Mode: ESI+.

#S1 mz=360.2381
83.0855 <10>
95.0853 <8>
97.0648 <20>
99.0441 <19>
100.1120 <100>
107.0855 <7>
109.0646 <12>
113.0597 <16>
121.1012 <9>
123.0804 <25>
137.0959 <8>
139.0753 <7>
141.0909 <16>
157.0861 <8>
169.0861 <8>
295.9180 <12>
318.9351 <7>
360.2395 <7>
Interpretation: Ranked ion formulas (unconfirmed): C18H34NO6+, score 0.77. If C18H34NO6+: assigned ions: 169.0861 C9H13O3+, 157.0861 C8H13O3+, 141.0909 C8H13O2+, 139.0753 C8H11O2+, 137.0959 C9H13O+, 121.1012 C9H13+, 113.0597 C6H9O2+, 109.0646 C7H9O+, 107.0855 C8H11+, 100.1120 C6H14N+, 99.0441 C5H7O2+, 97.0648 C6H9O+, 95.0853 C7H11+, 83.0855 C6H11+. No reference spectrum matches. Retention 4.8 min.

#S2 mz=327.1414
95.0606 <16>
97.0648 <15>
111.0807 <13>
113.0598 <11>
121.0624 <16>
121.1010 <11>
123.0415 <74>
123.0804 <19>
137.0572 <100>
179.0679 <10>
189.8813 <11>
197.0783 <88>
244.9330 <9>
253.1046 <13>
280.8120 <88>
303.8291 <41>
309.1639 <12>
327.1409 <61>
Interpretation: Likely formula C14H24O7 ([M+Na]+, ion C14H24NaO7+). A better scan would help confirm this. Confidence 0.81. Retention 4.8 min.
Peak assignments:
  327.1409 = C14H24NaO7+ (precursor)
  253.1046 = C11H18NaO5+ (loss of C3H6O2)
  197.0783 = C8H14NaO4+
  179.0679 = C8H12NaO3+
  137.0572 = C6H10NaO2+
  123.0415 = C5H8NaO2+
  121.1010 = C9H13+
  121.0624 = C6H10NaO+
  113.0598 = C6H9O2+
  111.0807 = C7H11O+
  97.0648 = C6H9O+

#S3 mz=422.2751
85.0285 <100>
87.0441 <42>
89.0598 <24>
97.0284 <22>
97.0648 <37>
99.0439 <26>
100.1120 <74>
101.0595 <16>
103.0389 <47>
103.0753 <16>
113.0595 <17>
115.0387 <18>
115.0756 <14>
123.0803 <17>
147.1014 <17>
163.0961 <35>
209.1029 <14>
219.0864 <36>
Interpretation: Ranked ion formulas (unconfirmed): C20H40NO8+, score 0.86. If C20H40NO8+: fragment formulas: 219.0864 C9H15O6+, 209.1029 C8H17O6+, 163.0961 C7H15O4+, 147.1014 C7H15O3+, 115.0756 C6H11O2+, 115.0387 C5H7O3+, 113.0595 C6H9O2+, 103.0753 C5H11O2+, 103.0389 C4H7O3+, 101.0595 C5H9O2+, 99.0439 C5H7O2+, 97.0648 C6H9O+, 97.0284 C5H5O2+, 89.0598 C4H9O2+, 87.0441 C4H7O2+, 85.0285 C4H5O2+. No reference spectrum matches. Retention 4.8 min.

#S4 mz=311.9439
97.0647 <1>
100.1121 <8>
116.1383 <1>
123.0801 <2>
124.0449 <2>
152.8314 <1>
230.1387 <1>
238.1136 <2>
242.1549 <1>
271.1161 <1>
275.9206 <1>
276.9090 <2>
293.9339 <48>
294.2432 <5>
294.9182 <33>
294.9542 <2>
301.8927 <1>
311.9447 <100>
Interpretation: Reads as inorganic or metal-containing ion. Confidence 0.80. Retention 4.9 min.

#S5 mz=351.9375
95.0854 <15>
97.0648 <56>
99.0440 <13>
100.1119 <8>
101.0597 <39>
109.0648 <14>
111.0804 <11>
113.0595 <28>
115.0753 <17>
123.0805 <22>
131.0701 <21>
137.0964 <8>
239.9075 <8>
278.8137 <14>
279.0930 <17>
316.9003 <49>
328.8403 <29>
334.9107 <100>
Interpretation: Mass differences fit NH3 to 334.9107, H2O + NH3 to 316.9003. Ranked ion formulas (unconfirmed): C7H9KNO9P2+, score 0.95. The first would be C7H9NO9P2 as [M+K]+. If C7H9KNO9P2+: fragment formulas: 334.9107 C7H6KO9P2+, 316.9003 C7H4KO8P2+, 113.0595 C6H9O2+, 109.0648 C7H9O+, 101.0597 C5H9O2+, 99.0440 C5H7O2+, 97.0648 C6H9O+. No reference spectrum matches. Retention 4.9 min.

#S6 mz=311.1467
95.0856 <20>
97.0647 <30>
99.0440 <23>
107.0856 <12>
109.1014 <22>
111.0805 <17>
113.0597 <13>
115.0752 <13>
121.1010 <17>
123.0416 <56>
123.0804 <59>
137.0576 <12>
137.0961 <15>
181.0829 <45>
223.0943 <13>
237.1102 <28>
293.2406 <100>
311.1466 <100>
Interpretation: Ion formula probably C14H24NaO6+. Confidence 0.64. Retention 4.9 min.
Peak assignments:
  311.1466 = C14H24NaO6+ (precursor)
  237.1102 = C11H18NaO4+ (loss of C3H6O2)
  223.0943 = C10H16NaO4+ (loss of C4H8O2)
  181.0829 = C8H14NaO3+
  137.0961 = C9H13O+
  137.0576 = C6H10NaO2+
  123.0416 = C5H8NaO2+
  121.1010 = C9H13+
  115.0752 = C6H11O2+
  113.0597 = C6H9O2+
  111.0805 = C7H11O+
  109.1014 = C8H13+
  107.0856 = C8H11+
  99.0440 = C5H7O2+
  97.0647 = C6H9O+
  95.0856 = C7H11+

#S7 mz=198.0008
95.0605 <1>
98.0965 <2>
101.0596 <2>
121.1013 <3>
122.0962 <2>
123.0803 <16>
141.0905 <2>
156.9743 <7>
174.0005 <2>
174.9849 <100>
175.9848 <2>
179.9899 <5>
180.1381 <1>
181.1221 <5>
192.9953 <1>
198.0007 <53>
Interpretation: Reads as metal adduct ion. Confidence 0.51. Retention 5.0 min.

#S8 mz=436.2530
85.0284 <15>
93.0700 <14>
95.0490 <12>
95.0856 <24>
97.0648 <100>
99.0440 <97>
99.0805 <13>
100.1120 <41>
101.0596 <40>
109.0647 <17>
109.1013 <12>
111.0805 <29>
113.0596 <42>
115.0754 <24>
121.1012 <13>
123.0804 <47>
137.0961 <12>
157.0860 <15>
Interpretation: Ion formula probably C20H38NO9+. Confidence 0.87. Retention 5.0 min.
Peak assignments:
  157.0860 = C8H13O3+
  137.0961 = C9H13O+
  121.1012 = C9H13+
  115.0754 = C6H11O2+
  113.0596 = C6H9O2+
  111.0805 = C7H11O+
  109.1013 = C8H13+
  109.0647 = C7H9O+
  101.0596 = C5H9O2+
  99.0805 = C6H11O+
  99.0440 = C5H7O2+
  97.0648 = C6H9O+
  95.0856 = C7H11+
  95.0490 = C6H7O+
  93.0700 = C7H9+
  85.0284 = C4H5O2+

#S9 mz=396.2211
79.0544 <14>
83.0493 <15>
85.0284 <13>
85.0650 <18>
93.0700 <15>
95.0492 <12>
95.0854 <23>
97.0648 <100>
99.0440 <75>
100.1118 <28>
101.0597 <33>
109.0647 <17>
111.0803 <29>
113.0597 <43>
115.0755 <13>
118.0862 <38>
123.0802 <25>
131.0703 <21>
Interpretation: Ranked ion formulas (unconfirmed): C21H34NO4S+, score 0.57. The first would be C21H33NO4S as [M+H]+. If C21H34NO4S+: main product ions: 131.0703 C6H11O3+, 118.0862 C5H12NO2+, 115.0755 C6H11O2+, 113.0597 C6H9O2+, 111.0803 C7H11O+, 109.0647 C7H9O+, 101.0597 C5H9O2+, 100.1118 C6H14N+, 99.0440 C5H7O2+, 97.0648 C6H9O+, 95.0854 C7H11+, 95.0492 C6H7O+, 93.0700 C7H9+, 85.0650 C5H9O+, 85.0284 C4H5O2+, 83.0493 C5H7O+, 79.0544 C6H7+. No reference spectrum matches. Retention 5.0 min.

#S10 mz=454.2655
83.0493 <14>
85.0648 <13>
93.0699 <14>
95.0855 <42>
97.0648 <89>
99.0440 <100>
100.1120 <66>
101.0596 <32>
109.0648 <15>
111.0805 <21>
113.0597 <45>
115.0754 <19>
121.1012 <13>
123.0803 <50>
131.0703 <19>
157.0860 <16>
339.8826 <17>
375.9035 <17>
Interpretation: Ion formula probably C20H40NO10+. Confidence 0.60. Retention 5.0 min.
Peak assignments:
  157.0860 = C8H13O3+
  131.0703 = C6H11O3+
  121.1012 = C9H13+
  115.0754 = C6H11O2+
  113.0597 = C6H9O2+
  111.0805 = C7H11O+
  109.0648 = C7H9O+
  101.0596 = C5H9O2+
  99.0440 = C5H7O2+
  97.0648 = C6H9O+
  95.0855 = C7H11+
  93.0699 = C7H9+
  85.0648 = C5H9O+
  83.0493 = C5H7O+

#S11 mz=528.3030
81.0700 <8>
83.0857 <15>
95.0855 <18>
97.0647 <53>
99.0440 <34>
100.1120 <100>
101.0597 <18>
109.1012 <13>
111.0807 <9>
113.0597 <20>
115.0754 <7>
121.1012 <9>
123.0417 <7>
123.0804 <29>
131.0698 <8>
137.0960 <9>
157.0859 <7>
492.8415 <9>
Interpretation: Fragments with one fitting formula: 157.0859 C8H13O3+, 137.0960 C9H13O+, 121.1012 C9H13+, 115.0754 C6H11O2+, 113.0597 C6H9O2+, 111.0807 C7H11O+, 109.1012 C8H13+, 101.0597 C5H9O2+, 100.1120 C6H14N+, 99.0440 C5H7O2+, 97.0647 C6H9O+, 95.0855 C7H11+, 83.0857 C6H11+, 81.0700 C6H9+. Ranked ion formulas (unconfirmed): C23H46NO12+, score 0.37. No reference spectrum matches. Retention 5.0 min.

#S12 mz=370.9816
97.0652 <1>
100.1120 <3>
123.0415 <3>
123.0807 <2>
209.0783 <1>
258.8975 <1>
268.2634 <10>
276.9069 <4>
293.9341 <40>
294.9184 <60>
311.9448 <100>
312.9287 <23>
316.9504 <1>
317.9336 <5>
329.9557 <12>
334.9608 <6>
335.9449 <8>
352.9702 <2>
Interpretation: Reads as inorganic or metal-containing ion. Confidence 0.80. Retention 5.0 min.

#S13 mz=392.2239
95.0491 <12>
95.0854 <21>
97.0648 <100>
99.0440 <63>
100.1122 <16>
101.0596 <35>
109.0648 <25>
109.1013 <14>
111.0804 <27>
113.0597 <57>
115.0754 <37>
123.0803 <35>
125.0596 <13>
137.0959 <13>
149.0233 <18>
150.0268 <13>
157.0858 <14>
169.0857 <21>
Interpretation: Fragments with one fitting formula: 157.0858 C8H13O3+, 137.0959 C9H13O+, 125.0596 C7H9O2+, 115.0754 C6H11O2+, 113.0597 C6H9O2+, 111.0804 C7H11O+, 109.1013 C8H13+, 109.0648 C7H9O+, 101.0596 C5H9O2+, 100.1122 C6H14N+, 99.0440 C5H7O2+, 97.0648 C6H9O+, 95.0854 C7H11+, 95.0491 C6H7O+. Ranked ion formulas (unconfirmed): C22H34NO3S+, score 0.20. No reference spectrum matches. Retention 5.1 min.

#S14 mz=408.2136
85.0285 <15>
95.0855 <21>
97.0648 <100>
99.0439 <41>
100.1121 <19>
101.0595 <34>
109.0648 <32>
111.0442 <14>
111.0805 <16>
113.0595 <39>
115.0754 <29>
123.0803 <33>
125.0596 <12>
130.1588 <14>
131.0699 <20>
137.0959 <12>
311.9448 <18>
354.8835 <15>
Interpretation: Fragments with one fitting formula: 137.0959 C9H13O+, 130.1588 C8H20N+, 125.0596 C7H9O2+, 115.0754 C6H11O2+, 113.0595 C6H9O2+, 111.0805 C7H11O+, 111.0442 C6H7O2+, 109.0648 C7H9O+, 101.0595 C5H9O2+, 100.1121 C6H14N+, 99.0439 C5H7O2+, 97.0648 C6H9O+, 95.0855 C7H11+, 85.0285 C4H5O2+. Ranked ion formulas (unconfirmed): C20H30N3O6+, score 0.14. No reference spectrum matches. Retention 5.2 min.

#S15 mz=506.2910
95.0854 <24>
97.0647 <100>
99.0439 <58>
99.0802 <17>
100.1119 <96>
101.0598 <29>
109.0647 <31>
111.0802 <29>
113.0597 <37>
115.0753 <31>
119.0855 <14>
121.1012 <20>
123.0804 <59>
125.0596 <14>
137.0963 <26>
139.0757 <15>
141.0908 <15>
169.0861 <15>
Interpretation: Ranked ion formulas (unconfirmed): C31H40NO5+, score 0.65. If C31H40NO5+: fragment formulas: 169.0861 C9H13O3+, 141.0908 C8H13O2+, 139.0757 C8H11O2+, 137.0963 C9H13O+, 125.0596 C7H9O2+, 121.1012 C9H13+, 119.0855 C9H11+, 115.0753 C6H11O2+, 113.0597 C6H9O2+, 111.0802 C7H11O+, 109.0647 C7H9O+, 101.0598 C5H9O2+, 100.1119 C6H14N+, 99.0802 C6H11O+, 99.0439 C5H7O2+, 97.0647 C6H9O+, 95.0854 C7H11+. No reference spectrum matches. Retention 5.2 min.

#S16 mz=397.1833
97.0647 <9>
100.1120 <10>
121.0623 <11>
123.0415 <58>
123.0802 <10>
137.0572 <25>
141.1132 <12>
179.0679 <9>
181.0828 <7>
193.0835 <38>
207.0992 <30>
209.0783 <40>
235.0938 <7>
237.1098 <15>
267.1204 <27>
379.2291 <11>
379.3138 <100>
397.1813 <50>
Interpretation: Likely formula C18H30O8 ([M+Na]+, ion C18H30NaO8+). Confidence 0.86. Retention 5.2 min.
Peak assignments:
  397.1813 = C18H30NaO8+ (precursor)
  267.1204 = C12H20NaO5+
  237.1098 = C11H18NaO4+
  235.0938 = C11H16NaO4+
  209.0783 = C9H14NaO4+
  207.0992 = C10H16NaO3+
  193.0835 = C9H14NaO3+
  181.0828 = C8H14NaO3+
  179.0679 = C8H12NaO3+
  137.0572 = C6H10NaO2+
  123.0415 = C5H8NaO2+
  121.0623 = C6H10NaO+
  97.0647 = C6H9O+

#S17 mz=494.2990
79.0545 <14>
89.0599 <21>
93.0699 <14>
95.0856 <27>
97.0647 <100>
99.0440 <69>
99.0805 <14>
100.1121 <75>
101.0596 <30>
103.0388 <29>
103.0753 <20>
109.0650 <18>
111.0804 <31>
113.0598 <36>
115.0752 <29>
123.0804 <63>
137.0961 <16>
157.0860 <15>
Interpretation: Fragments with one fitting formula: 157.0860 C8H13O3+, 137.0961 C9H13O+, 115.0752 C6H11O2+, 113.0598 C6H9O2+, 111.0804 C7H11O+, 109.0650 C7H9O+, 103.0753 C5H11O2+, 103.0388 C4H7O3+, 101.0596 C5H9O2+, 100.1121 C6H14N+, 99.0805 C6H11O+, 99.0440 C5H7O2+, 97.0647 C6H9O+, 95.0856 C7H11+, 93.0699 C7H9+, 89.0599 C4H9O2+, 79.0545 C6H7+. No confident formula. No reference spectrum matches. Retention 5.2 min.

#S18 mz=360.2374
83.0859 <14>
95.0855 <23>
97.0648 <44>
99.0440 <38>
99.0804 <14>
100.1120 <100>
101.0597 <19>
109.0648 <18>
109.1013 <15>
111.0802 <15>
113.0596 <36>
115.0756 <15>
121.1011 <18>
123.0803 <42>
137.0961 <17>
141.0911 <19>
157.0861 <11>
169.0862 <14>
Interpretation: Ranked ion formulas (unconfirmed): C18H34NO6+, score 0.71. If C18H34NO6+: fragment formulas: 169.0862 C9H13O3+, 157.0861 C8H13O3+, 141.0911 C8H13O2+, 137.0961 C9H13O+, 121.1011 C9H13+, 115.0756 C6H11O2+, 113.0596 C6H9O2+, 111.0802 C7H11O+, 109.1013 C8H13+, 109.0648 C7H9O+, 101.0597 C5H9O2+, 99.0804 C6H11O+, 99.0440 C5H7O2+, 97.0648 C6H9O+, 95.0855 C7H11+, 83.0859 C6H11+. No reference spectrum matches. Retention 5.2 min.

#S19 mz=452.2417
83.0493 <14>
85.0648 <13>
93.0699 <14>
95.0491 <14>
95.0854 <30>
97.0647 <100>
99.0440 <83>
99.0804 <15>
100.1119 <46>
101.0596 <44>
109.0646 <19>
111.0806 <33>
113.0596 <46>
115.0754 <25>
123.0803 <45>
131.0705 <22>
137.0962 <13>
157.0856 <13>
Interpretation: Fragments with one fitting formula: 137.0962 C9H13O+, 131.0705 C6H11O3+, 115.0754 C6H11O2+, 113.0596 C6H9O2+, 111.0806 C7H11O+, 109.0646 C7H9O+, 101.0596 C5H9O2+, 100.1119 C6H14N+, 99.0804 C6H11O+, 99.0440 C5H7O2+, 97.0647 C6H9O+, 95.0854 C7H11+, 95.0491 C6H7O+, 93.0699 C7H9+, 85.0648 C5H9O+, 83.0493 C5H7O+. Ranked ion formulas (unconfirmed): C20H39NO8P+, score 0.16; C27H34NO5+, score 0.12. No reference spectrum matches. Retention 5.2 min.

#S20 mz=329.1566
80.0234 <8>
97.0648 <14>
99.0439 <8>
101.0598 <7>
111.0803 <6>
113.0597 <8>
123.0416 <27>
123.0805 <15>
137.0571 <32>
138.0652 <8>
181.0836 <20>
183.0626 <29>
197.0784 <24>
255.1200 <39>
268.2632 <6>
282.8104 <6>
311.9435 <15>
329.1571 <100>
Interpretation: Likely formula C14H26O7 ([M+Na]+, ion C14H26NaO7+). Confidence 0.79. Retention 5.2 min.
Peak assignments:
  329.1571 = C14H26NaO7+ (precursor)
  255.1200 = C11H20NaO5+ (loss of C3H6O2)
  197.0784 = C8H14NaO4+
  183.0626 = C7H12NaO4+
  181.0836 = C8H14NaO3+
  137.0571 = C6H10NaO2+
  123.0416 = C5H8NaO2+
  113.0597 = C6H9O2+
  111.0803 = C7H11O+
  101.0598 = C5H9O2+
  99.0439 = C5H7O2+
  97.0648 = C6H9O+

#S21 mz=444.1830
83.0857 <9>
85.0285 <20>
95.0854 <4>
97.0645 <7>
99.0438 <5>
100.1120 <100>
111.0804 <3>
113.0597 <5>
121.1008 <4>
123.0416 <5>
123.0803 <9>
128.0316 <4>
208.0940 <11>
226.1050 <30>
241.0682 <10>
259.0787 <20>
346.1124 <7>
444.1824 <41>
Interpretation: Fragments with one fitting formula: 100.1120 C6H14N+, 97.0645 C6H9O+, 85.0285 C4H5O2+, 83.0857 C6H11+. No confident formula. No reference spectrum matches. Retention 5.3 min.

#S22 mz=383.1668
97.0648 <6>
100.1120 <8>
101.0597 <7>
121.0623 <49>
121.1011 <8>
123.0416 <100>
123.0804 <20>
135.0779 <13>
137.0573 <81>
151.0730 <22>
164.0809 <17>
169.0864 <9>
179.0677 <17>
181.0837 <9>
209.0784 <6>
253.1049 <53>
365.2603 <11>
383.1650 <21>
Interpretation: Likely formula C17H28O8 ([M+Na]+, ion C17H28NaO8+). Confidence 0.81. Retention 5.3 min.
Peak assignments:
  383.1650 = C17H28NaO8+ (precursor)
  253.1049 = C11H18NaO5+
  209.0784 = C9H14NaO4+
  181.0837 = C8H14NaO3+
  179.0677 = C8H12NaO3+
  169.0864 = C9H13O3+
  151.0730 = C7H12NaO2+
  137.0573 = C6H10NaO2+
  135.0779 = C7H12NaO+
  123.0416 = C5H8NaO2+
  121.1011 = C9H13+
  121.0623 = C6H10NaO+
  101.0597 = C5H9O2+
  97.0648 = C6H9O+

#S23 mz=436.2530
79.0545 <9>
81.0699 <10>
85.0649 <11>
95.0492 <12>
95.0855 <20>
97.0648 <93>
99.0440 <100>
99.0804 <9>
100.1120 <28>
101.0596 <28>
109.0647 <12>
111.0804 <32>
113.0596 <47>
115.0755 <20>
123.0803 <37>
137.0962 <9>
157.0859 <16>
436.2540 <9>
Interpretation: Ion formula probably C20H38NO9+. Confidence 0.87. Retention 5.4 min.
Peak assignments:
  436.2540 = C20H38NO9+ (precursor)
  157.0859 = C8H13O3+
  137.0962 = C9H13O+
  115.0755 = C6H11O2+
  113.0596 = C6H9O2+
  111.0804 = C7H11O+
  109.0647 = C7H9O+
  101.0596 = C5H9O2+
  99.0804 = C6H11O+
  99.0440 = C5H7O2+
  97.0648 = C6H9O+
  95.0855 = C7H11+
  95.0492 = C6H7O+
  85.0649 = C5H9O+
  81.0699 = C6H9+
  79.0545 = C6H7+

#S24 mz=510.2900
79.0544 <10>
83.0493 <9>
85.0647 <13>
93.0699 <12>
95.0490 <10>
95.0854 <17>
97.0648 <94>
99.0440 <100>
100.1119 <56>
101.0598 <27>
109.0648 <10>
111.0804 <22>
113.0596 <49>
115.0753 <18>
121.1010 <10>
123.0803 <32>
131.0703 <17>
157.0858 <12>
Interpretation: Ion formula probably C23H44NO11+. Another ion of the same compound would help confirm this. Confidence 0.75. Retention 5.4 min.
Peak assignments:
  157.0858 = C8H13O3+
  131.0703 = C6H11O3+
  121.1010 = C9H13+
  115.0753 = C6H11O2+
  113.0596 = C6H9O2+
  111.0804 = C7H11O+
  109.0648 = C7H9O+
  101.0598 = C5H9O2+
  99.0440 = C5H7O2+
  97.0648 = C6H9O+
  95.0854 = C7H11+
  95.0490 = C6H7O+
  93.0699 = C7H9+
  85.0647 = C5H9O+
  83.0493 = C5H7O+
  79.0544 = C6H7+

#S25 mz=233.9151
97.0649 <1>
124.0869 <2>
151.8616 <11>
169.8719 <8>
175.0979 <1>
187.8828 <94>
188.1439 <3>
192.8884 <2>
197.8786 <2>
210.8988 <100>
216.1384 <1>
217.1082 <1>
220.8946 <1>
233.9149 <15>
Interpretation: Reads as inorganic or metal-containing ion. Confidence 0.80. Retention 5.4 min.

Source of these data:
Mass spectrometer: Q Exactive
Study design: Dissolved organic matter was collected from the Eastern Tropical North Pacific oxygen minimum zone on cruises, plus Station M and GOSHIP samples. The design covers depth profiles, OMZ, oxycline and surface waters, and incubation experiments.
Run type: blank
Method: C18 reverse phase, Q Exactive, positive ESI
Data set: Lab ETNP 2017 and 2018
Repository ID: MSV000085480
